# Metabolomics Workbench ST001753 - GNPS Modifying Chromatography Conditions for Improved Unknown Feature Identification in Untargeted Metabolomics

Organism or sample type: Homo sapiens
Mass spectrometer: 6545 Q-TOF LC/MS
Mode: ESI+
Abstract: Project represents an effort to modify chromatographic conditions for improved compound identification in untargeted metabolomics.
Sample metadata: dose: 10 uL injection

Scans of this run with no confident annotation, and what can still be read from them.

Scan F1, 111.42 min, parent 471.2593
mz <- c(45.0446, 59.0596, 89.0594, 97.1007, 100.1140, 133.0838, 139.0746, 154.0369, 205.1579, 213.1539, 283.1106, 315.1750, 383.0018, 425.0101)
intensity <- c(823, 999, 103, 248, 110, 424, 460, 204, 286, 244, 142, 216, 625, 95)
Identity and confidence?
Fragments with one fitting formula: 97.1007 C7H13+, 89.0594 C4H9O2+, 59.0596 C2H7N2+.

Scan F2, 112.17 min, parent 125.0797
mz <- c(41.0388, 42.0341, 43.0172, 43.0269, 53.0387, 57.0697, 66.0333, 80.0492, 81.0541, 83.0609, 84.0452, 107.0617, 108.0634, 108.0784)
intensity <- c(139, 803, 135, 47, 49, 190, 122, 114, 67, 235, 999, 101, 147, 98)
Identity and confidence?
Fragments with one fitting formula: 66.0333 C4H4N+, 57.0697 C4H9+, 42.0341 C2H4N+.

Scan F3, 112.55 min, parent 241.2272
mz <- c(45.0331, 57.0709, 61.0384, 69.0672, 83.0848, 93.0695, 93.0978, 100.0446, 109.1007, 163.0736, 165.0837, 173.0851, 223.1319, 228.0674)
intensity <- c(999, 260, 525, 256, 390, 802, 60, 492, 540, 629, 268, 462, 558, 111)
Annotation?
Fragments with one fitting formula: 109.1007 C8H13+, 83.0848 C6H11+, 57.0709 C4H9+, 45.0331 C2H5O+.

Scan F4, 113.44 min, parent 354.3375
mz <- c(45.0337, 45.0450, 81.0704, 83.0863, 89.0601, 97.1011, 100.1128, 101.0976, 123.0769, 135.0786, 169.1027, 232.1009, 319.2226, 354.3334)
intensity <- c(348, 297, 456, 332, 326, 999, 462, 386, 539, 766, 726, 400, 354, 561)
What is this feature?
Tentative composition C22H44NO2+.

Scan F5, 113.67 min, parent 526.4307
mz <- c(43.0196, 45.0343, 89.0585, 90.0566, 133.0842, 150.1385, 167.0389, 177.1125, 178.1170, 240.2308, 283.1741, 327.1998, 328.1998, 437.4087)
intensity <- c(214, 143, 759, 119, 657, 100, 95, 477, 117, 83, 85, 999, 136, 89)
ion <- c(NA, "C2H5O+", NA, NA, NA, NA, NA, NA, NA, "C15H30NO+", "C12H27O7+", "C14H31O8+ (loss of C13H29N)", NA, NA)
What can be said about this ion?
Tentative composition C27H60NO8+. The call may need more than this one scan.
Ranked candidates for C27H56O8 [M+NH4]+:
- CCCCCCCCCCCCCOCCOCCOCCOCCOCCOCCOCCO: 0.06
- CCCCCCCCCCCC(C)OCCOCCOCCOCCOCCOCCOCCO (in silico): 0.05
- CC(C)CCCCCCCCCCOCCOCCOCCOCCOCCOCCOCCO: 0.03
- other: 0.86

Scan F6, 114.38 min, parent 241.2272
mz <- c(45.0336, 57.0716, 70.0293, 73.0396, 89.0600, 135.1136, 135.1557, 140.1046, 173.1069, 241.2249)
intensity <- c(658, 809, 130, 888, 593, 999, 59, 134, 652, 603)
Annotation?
Fragments with one fitting formula: 73.0396 C2H5N2O+, 70.0293 C3H4NO+, 45.0336 C2H5O+.

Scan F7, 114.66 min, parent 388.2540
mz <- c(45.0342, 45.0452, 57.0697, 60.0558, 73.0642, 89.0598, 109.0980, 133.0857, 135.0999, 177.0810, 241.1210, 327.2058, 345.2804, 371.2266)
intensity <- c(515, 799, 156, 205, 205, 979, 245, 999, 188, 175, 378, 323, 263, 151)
ion <- c("C2H5O+", NA, "C4H9+", NA, "C4H9O+", "C4H9O2+ from *CCOCCO", NA, "C6H13O3+ from *CCOCCOCCO", NA, NA, NA, NA, NA, "C16H35O9+ (loss of NH3)")
Which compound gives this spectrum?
Likely Octaethylene glycol, OCCOCCOCCOCCOCCOCCOCCOCCO (C16H34O9, [M+NH4]+).
Ranked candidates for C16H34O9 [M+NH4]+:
- Octaethylene glycol, OCCOCCOCCOCCOCCOCCOCCOCCO: 0.81
- other: 0.19

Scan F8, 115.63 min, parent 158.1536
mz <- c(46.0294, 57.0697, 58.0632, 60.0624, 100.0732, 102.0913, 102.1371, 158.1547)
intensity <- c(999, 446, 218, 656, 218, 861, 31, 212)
ion <- c("CH4NO+ (loss of C8H16)", "C4H9+ (loss of C5H11NO)", NA, NA, NA, "C5H12NO+ (loss of C4H8)", NA, "C9H20NO+ precursor")
What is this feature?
Tentative composition C9H20NO+.
